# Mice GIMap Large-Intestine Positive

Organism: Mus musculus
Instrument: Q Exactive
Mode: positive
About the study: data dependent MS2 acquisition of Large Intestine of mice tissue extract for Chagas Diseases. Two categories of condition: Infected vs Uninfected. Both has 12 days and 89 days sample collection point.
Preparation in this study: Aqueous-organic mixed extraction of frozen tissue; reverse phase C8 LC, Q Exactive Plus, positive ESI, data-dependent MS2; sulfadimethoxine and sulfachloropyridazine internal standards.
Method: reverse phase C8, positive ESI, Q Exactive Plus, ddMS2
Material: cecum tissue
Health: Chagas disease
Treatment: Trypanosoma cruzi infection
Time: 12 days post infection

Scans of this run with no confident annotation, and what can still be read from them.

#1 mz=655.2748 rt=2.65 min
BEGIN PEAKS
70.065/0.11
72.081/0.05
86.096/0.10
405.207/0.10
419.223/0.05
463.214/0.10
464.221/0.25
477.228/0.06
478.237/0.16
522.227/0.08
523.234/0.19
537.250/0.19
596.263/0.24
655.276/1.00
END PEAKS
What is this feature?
Losses from the precursor: C5H8O4 to 523.234. Low-mass fragments fit 86.096 C5H12N+, 72.081 C4H10N+, 70.065 C4H8N+.

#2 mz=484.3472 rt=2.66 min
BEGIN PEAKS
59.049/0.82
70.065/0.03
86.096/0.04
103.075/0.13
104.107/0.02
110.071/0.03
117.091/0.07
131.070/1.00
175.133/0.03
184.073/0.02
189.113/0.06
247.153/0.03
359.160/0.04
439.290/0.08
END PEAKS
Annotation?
Best ion formula, uncertain: C23H50NO9+. Estimated probability 0.69.
Peak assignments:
439.290: C21H43O9+
189.113: C9H17O4+
131.070: C6H11O3+
117.091: C6H13O2+
103.075: C5H11O2+
59.049: C3H7O+

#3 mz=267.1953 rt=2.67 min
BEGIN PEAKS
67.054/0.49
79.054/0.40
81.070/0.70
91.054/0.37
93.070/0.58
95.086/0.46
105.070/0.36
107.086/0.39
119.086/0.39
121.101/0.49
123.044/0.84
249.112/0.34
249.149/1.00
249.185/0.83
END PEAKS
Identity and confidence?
Losses from the precursor: H2O to 249.185. Low-mass fragments fit 123.044 C7H7O2+, 121.101 C9H13+, 119.086 C9H11+, 107.086 C8H11+, 105.070 C8H9+, 95.086 C7H11+, 93.070 C7H9+, 91.054 C7H7+, 81.070 C6H9+, 79.054 C6H7+, 67.054 C5H7+.
